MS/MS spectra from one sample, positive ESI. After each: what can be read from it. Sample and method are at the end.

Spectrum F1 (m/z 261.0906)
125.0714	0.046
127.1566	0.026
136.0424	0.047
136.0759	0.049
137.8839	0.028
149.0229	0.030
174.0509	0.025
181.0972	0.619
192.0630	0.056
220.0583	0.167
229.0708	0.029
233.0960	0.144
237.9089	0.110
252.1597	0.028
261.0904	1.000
Ion C10H17N2O4S+, likely [M+H]+ of C10H16N2O4S; structure open. Class: Carboxylic acids and derivatives. tR 38 s.
Possible structures for C10H16N2O4S [M+H]+ (probability): CS(=O)(=O)CCC1NC(=O)C2CCCN2C1=O (in silico) (0.16) | none of these (0.84)
Assigned peaks: 125.0714 C6H9N2O+ | 136.0424 C4H10NO2S+ | 136.0759 C8H10NO+ | 149.0229 C8H5O3+ | 181.0972 C9H13N2O2+ (loss of CH4O2S) | 233.0960 C9H17N2O3S+ (loss of CO) | 261.0904 C10H17N2O4S+ (precursor)

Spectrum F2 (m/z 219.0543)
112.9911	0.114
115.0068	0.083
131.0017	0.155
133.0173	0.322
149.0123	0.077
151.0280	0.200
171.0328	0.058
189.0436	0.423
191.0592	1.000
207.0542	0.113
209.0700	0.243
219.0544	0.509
Likely calcium adduct ion: CaC7H15O5+. tR 39 s.

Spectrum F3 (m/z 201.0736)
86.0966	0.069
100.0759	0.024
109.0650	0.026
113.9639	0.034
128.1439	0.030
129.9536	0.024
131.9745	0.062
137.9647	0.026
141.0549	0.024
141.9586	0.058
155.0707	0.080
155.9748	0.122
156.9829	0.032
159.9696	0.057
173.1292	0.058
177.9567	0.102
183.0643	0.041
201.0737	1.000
Formula: undetermined. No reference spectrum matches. tR 39 s.

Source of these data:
Source: Amycolatopsis
MS platform: Q-Exactive
Preparation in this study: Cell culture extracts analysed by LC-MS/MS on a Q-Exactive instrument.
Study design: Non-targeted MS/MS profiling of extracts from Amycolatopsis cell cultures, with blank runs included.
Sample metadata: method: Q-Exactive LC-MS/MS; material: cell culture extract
Study: Amycolatopsis Extracts
Tags: Amycolatopsis, LC-MS/MS, extracts
